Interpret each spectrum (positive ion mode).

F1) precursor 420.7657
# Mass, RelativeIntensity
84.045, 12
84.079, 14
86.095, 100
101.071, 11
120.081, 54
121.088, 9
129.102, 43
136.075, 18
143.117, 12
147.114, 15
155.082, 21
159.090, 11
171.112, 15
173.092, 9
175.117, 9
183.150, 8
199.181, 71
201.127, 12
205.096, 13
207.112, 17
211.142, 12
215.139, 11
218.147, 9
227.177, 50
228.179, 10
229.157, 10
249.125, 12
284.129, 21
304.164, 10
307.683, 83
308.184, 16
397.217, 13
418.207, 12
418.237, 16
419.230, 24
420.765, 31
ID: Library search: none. No confident formula. Low-mass fragments fit 120.081 C8H10N+, 101.071 C4H9N2O+, 86.095 C5H12N+, 84.045 C4H6NO+. Possible markers: 120.081 (phenylalanine immonium), 86.095 (leucine or isoleucine immonium). Retention time: 161 s.

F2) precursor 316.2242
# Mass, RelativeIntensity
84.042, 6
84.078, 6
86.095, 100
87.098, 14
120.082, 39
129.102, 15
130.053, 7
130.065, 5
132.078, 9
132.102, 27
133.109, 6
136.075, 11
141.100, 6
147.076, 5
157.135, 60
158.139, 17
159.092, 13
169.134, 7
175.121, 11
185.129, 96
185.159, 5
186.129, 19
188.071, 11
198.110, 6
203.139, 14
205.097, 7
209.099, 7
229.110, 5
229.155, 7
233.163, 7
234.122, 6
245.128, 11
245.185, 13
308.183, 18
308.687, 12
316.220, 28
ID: Ion C15H30N3O4+, likely [M+H]+ of C15H29N3O4; structure open. (p = 0.95). Retention time: 163 s.
Assigned peaks: 316.220 = C15H30N3O4+ (precursor) | 245.185 = C12H25N2O3+ (loss of C3H5NO) | 233.163 = C14H21N2O+ (loss of CH9NO3) | 229.155 = C11H21N2O3+ (loss of C4H9NO) | 203.139 = C9H19N2O3+ (loss of C6H11NO) | 186.129 = C13H16N+ (loss of C2H14N2O4) | 185.129 = C9H17N2O2+ (loss of C6H13NO2) | 169.134 = C9H17N2O+ (loss of C6H13NO3) | 159.092 = C10H11N2+ (loss of C5H19NO4) | 157.135 = C8H17N2O+ (loss of C7H13NO3) | 147.076 = C5H11N2O3+ (loss of C10H19NO) | 136.075 = C8H10NO+ (loss of C7H20N2O3) | 132.102 = C6H14NO2+ (loss of C9H16N2O2) | 130.065 = C9H8N+ (loss of C6H22N2O4) | 129.102 = C6H13N2O+ (loss of C9H17NO3) | 120.082 = C8H10N+ (loss of C7H20N2O4)

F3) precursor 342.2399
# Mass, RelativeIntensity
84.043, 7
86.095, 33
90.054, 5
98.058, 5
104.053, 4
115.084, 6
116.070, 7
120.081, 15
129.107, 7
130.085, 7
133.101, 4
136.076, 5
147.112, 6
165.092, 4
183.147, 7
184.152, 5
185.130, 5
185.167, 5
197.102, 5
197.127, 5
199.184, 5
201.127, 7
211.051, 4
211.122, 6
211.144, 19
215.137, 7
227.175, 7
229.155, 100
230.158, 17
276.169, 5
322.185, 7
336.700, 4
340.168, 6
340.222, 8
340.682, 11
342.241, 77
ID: [M+H]+ of C17H31N3O4; probably diprotin A, CCC(C)C(N)C(=O)N1CCCC1C(=O)NC(C(=O)O)C(C)CC or a near isomer. (p = 0.86). Retention time: 163 s.
Assigned peaks: 342.241 = C17H32N3O4+ (precursor) | 276.169 = C15H22N3O2+ (loss of C2H10O2) | 229.155 = C11H21N2O3+ (loss of C6H11NO) | 227.175 = C12H23N2O2+ (loss of C5H9NO2) | 211.144 = C11H19N2O2+ (loss of C6H13NO2) | 211.122 = C14H15N2+ (loss of C3H17NO4) | 201.127 = C14H17O+ (loss of C3H15N3O3) | 197.127 = C10H17N2O2+ (loss of C7H15NO2) | 185.130 = C9H17N2O2+ (loss of C8H15NO2) | 147.112 = C6H15N2O2+ (loss of C11H17NO2) | 136.076 = C8H10NO+ | 133.101 = C10H13+ | 120.081 = C8H10N+ | 116.070 = C5H10NO2+ | 90.054 = C3H8NO2+ | 86.095 = C5H12N+ | 84.043 = C4H6NO+
Structure candidates for C17H31N3O4 [M+H]+, most likely first: 30% diprotin A, CCC(C)C(N)C(=O)N1CCCC1C(=O)NC(C(=O)O)C(C)CC | 6% Leu-Pro-Ile, CCC(C)C(NC(=O)C1CCCN1C(=O)C(N)CC(C)C)C(=O)O | 4% Ile-Pro-Leu, CCC(C)C(N)C(=O)N1CCCC1C(=O)NC(CC(C)C)C(=O)O | 3% Leu-Pro-Leu, CC(C)CC(N)C(=O)N1CCCC1C(=O)NC(CC(C)C)C(=O)O | 57% not listed

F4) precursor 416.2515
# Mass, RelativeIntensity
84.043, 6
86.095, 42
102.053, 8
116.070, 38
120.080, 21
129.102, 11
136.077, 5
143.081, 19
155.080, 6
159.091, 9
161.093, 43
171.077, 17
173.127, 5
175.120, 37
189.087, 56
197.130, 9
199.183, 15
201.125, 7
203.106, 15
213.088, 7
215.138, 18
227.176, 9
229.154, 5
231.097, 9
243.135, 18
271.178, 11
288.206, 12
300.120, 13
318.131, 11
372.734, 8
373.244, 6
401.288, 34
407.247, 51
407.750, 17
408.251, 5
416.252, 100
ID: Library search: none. No confident formula. Neutral losses: HNCO to 373.244. Low-mass fragments fit 159.091 C10H11N2+, 116.070 C5H10NO2+, 86.095 C5H12N+. Possible markers: 159.091 (tryptophan immonium), 86.095 (leucine or isoleucine immonium). Retention time: 165 s.

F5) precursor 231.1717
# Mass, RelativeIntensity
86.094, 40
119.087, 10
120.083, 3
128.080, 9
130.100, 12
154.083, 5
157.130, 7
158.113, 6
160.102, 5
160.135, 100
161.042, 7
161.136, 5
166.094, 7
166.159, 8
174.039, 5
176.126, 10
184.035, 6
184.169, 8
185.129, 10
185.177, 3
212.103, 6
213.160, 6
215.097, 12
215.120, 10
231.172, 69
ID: Ion formula C11H23N2O3+; adduct and structure open. This scan alone may not settle the call. Some main peaks are unassigned, so the spectrum may be mixed. Retention time: 166 s.

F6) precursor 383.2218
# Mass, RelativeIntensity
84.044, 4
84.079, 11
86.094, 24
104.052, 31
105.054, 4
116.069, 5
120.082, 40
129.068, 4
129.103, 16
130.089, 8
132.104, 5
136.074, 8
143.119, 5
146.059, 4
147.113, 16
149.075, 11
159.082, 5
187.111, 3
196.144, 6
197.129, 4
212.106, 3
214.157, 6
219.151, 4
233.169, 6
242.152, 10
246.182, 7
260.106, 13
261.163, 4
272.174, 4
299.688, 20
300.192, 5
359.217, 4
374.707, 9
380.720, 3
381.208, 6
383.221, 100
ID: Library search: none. No confident formula. Low-mass fragments fit 129.103 C6H13N2O+, 120.082 C8H10N+, 116.069 C5H10NO2+. Possible markers: 120.082 (phenylalanine immonium). Retention time: 170 s.

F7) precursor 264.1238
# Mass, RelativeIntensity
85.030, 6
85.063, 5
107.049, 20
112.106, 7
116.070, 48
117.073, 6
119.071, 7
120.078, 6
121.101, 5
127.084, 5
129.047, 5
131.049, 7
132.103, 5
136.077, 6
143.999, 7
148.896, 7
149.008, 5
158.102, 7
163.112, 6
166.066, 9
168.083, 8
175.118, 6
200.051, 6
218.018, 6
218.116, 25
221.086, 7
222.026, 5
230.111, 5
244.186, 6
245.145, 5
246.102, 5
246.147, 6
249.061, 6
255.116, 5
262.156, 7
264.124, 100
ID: Ion C14H18NO4+, likely [M+H]+ of C14H17NO4; structure open. (p = 0.87). Retention time: 171 s.
Assigned peaks: 264.124 = C14H18NO4+ (precursor) | 218.116 = C13H16NO2+ (loss of CH2O2) | 166.066 = C12H8N+ (loss of C2H10O4) | 163.112 = C11H15O+ (loss of C3H3NO3) | 136.077 = C8H10NO+ (loss of C6H8O3) | 132.103 = C6H14NO2+ (loss of C8H4O2) | 131.049 = C9H7O+ (loss of C5H11NO3) | 121.101 = C9H13+ (loss of C5H5NO4) | 119.071 = C5H11O3+ (loss of C9H7NO) | 116.070 = C5H10NO2+ (loss of C9H8O2) | 107.049 = C7H7O+ (loss of C7H11NO3)

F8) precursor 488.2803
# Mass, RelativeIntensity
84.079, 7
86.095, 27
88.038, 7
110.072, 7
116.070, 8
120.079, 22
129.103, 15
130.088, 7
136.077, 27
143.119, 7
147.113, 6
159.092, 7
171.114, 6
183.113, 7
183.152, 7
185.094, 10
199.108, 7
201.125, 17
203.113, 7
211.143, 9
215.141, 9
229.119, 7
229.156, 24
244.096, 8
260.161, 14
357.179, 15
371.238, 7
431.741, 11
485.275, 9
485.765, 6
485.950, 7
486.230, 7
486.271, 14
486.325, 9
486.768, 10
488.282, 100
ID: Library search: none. No confident formula. Low-mass fragments fit 143.119 C7H15N2O+, 136.077 C8H10NO+, 116.070 C5H10NO2+, 86.095 C5H12N+. Possible markers: 136.077 (tyrosine immonium), 86.095 (leucine or isoleucine immonium). Retention time: 172 s.

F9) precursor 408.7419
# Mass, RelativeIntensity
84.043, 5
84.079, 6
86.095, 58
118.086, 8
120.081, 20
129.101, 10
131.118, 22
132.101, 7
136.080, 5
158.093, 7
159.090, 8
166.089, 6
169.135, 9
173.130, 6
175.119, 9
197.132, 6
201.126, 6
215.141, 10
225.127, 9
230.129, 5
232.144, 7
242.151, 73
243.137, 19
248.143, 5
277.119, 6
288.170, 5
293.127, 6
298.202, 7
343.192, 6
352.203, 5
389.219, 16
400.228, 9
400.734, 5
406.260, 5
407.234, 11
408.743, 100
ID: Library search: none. No confident formula. Low-mass fragments fit 169.135 C9H17N2O+, 120.081 C8H10N+, 118.086 C5H12NO2+. Possible markers: 120.081 (phenylalanine immonium). Retention time: 173 s.

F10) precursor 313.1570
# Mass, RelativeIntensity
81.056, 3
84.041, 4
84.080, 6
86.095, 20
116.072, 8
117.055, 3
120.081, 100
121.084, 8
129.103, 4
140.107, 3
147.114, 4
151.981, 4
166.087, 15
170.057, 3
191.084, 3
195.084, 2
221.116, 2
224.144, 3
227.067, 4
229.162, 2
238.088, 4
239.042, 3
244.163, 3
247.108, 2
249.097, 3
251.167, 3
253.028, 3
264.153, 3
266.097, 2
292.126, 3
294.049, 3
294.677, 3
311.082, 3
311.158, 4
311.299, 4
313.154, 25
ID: [M+H]+ of C18H20N2O3; probably Phe-Phe, NC(Cc1ccccc1)C(=O)NC(Cc1ccccc1)C(=O)O or a near isomer. (p = 0.88). Retention time: 173 s.
Assigned peaks: 313.154 = C18H21N2O3+ (precursor) | 238.088 = C15H12NO2+ (loss of C3H9NO) | 166.087 = C9H12NO2+ (loss of C9H9NO) | 129.103 = C6H13N2O+ (loss of C12H8O2) | 120.081 = C8H10N+ (loss of C10H11NO3) | 116.072 = C5H10NO2+ (loss of C13H11NO) | 84.080 = C5H10N+
Structure candidates for C18H20N2O3 [M+H]+, most likely first: 88% Phe-Phe, NC(Cc1ccccc1)C(=O)NC(Cc1ccccc1)C(=O)O | 12% not listed

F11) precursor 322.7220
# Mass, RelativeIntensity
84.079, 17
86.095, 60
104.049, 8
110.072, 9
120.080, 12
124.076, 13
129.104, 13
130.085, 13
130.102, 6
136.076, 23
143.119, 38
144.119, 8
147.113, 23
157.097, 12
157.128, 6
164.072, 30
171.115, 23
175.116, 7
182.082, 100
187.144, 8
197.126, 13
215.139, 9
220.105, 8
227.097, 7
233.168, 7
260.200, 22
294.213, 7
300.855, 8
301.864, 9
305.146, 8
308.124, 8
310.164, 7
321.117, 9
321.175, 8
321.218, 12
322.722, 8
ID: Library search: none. No confident formula. Low-mass fragments fit 104.049 C7H6N+. Retention time: 173 s.

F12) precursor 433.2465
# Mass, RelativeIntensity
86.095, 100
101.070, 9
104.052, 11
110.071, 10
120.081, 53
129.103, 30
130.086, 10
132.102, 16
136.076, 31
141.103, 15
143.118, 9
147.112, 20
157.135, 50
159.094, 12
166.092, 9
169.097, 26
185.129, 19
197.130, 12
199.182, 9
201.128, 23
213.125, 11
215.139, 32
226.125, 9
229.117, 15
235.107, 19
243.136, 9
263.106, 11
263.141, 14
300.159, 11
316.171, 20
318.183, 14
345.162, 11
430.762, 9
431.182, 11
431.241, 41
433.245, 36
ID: Ion C22H33N4O5+, likely [M+H]+ of C22H32N4O5; structure open. This scan alone may not settle the call. (p = 0.86). Retention time: 175 s.
Assigned peaks: 300.159 = C18H22NO3+ (loss of C4H11N3O2) | 243.136 = C11H19N2O4+ (loss of C11H14N2O) | 235.107 = C12H15N2O3+ (loss of C10H18N2O2) | 229.117 = C10H17N2O4+ | 215.139 = C10H19N2O3+ | 213.125 = C10H17N2O3+ | 201.128 = C14H17O+ | 199.182 = C11H23N2O+ | 197.130 = C10H17N2O2+ | 185.129 = C9H17N2O2+ | 169.097 = C8H13N2O2+ | 147.112 = C6H15N2O2+ | 143.118 = C7H15N2O+ | 141.103 = C7H13N2O+ | 136.076 = C8H10NO+ | 132.102 = C6H14NO2+ | 130.086 = C6H12NO2+ | 129.103 = C6H13N2O+ | 120.081 = C8H10N+ | 110.071 = C5H8N3+ | 101.070 = C4H9N2O+ | 86.095 = C5H12N+

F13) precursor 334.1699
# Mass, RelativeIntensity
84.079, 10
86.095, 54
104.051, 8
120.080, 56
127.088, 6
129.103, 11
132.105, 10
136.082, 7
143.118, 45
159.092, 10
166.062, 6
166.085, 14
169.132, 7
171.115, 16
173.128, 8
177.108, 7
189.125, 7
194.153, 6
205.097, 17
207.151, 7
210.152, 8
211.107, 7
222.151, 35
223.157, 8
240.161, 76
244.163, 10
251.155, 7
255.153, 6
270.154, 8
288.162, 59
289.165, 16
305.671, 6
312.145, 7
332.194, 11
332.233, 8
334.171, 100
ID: Ion C15H28NO5S+, likely [M+H]+ of C15H27NO5S; structure open. (p = 0.89). Retention time: 176 s.
Assigned peaks: 334.171 = C15H28NO5S+ (precursor) | 288.162 = C14H26NO3S+ (loss of CH2O2) | 270.154 = C14H24NO2S+ (loss of CH2O2 + H2O) | 240.161 = C13H22NO3+ (loss of C2H6O2S) | 222.151 = C10H24NO2S+ (loss of C5H4O3) | 194.153 = C12H20NO+ (loss of C3H8O4S) | 166.085 = C9H12NO2+ (loss of C6H16O3S) | 120.080 = C8H10N+ | 86.095 = C5H12N+
Structure candidates for C15H27NO5S [M+H]+, most likely first: 16% CSCCC(NC(=O)CCCCCCCCC(=O)O)C(=O)O (in silico) | 84% not listed

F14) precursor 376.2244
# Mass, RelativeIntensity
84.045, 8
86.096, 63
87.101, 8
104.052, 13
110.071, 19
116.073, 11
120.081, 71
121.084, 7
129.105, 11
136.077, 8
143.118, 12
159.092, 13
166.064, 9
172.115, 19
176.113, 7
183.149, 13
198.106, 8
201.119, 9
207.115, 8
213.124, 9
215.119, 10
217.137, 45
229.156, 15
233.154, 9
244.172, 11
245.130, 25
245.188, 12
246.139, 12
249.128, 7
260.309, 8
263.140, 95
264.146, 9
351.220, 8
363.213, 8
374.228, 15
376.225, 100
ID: Ion formula probably C20H30N3O4+. This scan alone may not settle the call. (p = 0.80). Retention time: 181 s.
Assigned peaks: 376.225 = C20H30N3O4+ (precursor) | 263.140 = C14H19N2O3+ (loss of C6H11NO) | 249.128 = C18H17O+ (loss of C2H13N3O3) | 245.188 = C12H25N2O3+ (loss of C8H5NO) | 245.130 = C14H17N2O2+ (loss of C6H13NO2) | 233.154 = C15H21O2+ (loss of C5H9N3O2) | 229.156 = C11H21N2O3+ (loss of C9H9NO) | 215.119 = C13H15N2O+ (loss of C7H15NO3) | 213.124 = C10H17N2O3+ (loss of C10H13NO) | 183.149 = C10H19N2O+ (loss of C10H11NO3) | 166.064 = C12H8N+ | 159.092 = C10H11N2+ | 143.118 = C7H15N2O+ | 136.077 = C8H10NO+ | 120.081 = C8H10N+ | 110.071 = C5H8N3+ | 86.096 = C5H12N+ | 84.045 = C4H6NO+
Structure candidates for C20H29N3O4 [M+H]+, most likely first: 10% Phe-Pro-Ile, CCC(C)C(NC(=O)C1CCCN1C(=O)C(N)Cc1ccccc1)C(=O)O | 10% Ile-Phe-Pro, CCC(C)C(N)C(=O)NC(Cc1ccccc1)C(=O)N1CCCC1C(=O)O | 6% Ile-Pro-Phe, CCC(C)C(N)C(=O)N1CCCC1C(=O)NC(Cc1ccccc1)C(=O)O | 6% CC(C)CC(N)C(=O)N1CCC(C(=O)NC(C(=O)O)c2ccccc2)CC1 | 6% Leu-Pro-Phe, CC(C)CC(N)C(=O)N1CCCC1C(=O)NC(Cc1ccccc1)C(=O)O | 62% not listed

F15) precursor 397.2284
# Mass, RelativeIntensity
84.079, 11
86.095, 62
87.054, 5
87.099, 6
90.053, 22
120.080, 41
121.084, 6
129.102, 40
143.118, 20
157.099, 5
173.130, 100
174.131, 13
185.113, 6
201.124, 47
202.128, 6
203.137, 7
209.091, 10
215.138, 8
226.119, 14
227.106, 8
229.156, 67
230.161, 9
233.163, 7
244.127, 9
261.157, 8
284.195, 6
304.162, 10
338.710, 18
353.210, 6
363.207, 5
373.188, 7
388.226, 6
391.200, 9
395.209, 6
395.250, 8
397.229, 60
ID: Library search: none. No confident formula. Low-mass fragments fit 86.095 C5H12N+. Possible markers: 86.095 (leucine or isoleucine immonium). Retention time: 183 s.

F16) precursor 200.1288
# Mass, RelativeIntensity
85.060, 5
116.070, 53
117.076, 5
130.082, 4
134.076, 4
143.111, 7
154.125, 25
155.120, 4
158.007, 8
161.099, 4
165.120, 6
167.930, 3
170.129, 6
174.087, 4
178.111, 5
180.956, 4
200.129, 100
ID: Ion formula C10H18NO3+; adduct and structure open. This scan alone may not settle the call. Retention time: 183 s.

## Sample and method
Sample origin: Mus musculus
Mass spectrometer: maXis
Preparation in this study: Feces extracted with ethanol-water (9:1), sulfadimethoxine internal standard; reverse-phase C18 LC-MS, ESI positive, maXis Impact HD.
Strain: C57Bl/6
Health: obese no IgA
Antibiotics: none
Treatment: high-fat diet
Method: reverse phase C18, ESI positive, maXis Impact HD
Extract: ethanol-water (9:1)
Genotype: Iga knockout
Material: feces
Time: 11 months
Data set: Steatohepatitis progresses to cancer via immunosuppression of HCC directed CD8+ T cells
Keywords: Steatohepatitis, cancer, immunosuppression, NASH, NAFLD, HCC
